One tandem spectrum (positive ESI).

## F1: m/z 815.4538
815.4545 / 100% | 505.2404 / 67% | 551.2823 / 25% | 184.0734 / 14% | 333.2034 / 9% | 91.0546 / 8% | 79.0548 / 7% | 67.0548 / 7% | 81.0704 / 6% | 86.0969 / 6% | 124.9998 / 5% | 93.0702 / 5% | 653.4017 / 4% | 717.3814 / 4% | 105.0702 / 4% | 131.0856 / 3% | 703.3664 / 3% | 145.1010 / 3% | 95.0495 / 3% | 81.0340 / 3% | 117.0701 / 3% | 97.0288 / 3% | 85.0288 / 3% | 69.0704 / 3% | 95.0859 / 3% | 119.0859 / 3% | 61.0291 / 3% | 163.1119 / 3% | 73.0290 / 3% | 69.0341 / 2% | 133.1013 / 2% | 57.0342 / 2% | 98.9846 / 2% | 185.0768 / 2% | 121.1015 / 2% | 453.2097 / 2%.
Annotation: Ion C43H68NaO13+, likely [M+Na]+ of C43H68O13; structure open. Retention 895 s.
Peak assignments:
  815.4545 C43H68NaO13+ precursor
  703.3664 C36H56NaO12+ loss of C7H12O
  551.2823 C27H44NaO10+
  505.2404 C25H38NaO9+
  333.2034 C18H30NaO4+
  184.0734 C9H12O4+•
  145.1010 C11H13+
  131.0856 C10H11+
  117.0701 C9H9+
  105.0702 C8H9+
  97.0288 C5H5O2+
  95.0859 C7H11+
  95.0495 C6H7O+
  93.0702 C7H9+
  91.0546 C7H7+
  85.0288 C4H5O2+
  81.0704 C6H9+
  81.0340 C5H5O+
  79.0548 C6H7+
  69.0704 C5H9+
  67.0548 C5H7+

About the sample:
Sample origin: Arabidopsis thaliana
Mass spectrometer: Q Exactive
Preparation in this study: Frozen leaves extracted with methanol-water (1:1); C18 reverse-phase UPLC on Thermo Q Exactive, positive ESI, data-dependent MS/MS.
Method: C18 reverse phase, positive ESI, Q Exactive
Material: leaves
Setting: ambient light
Genotype: sulfotransferase 2a mutant
Extract: methanol-water (1:1)
Time: 1 h after wounding
Treatment: wounding
Title: Athaliana WT mutant 0-6h positive mode
MassIVE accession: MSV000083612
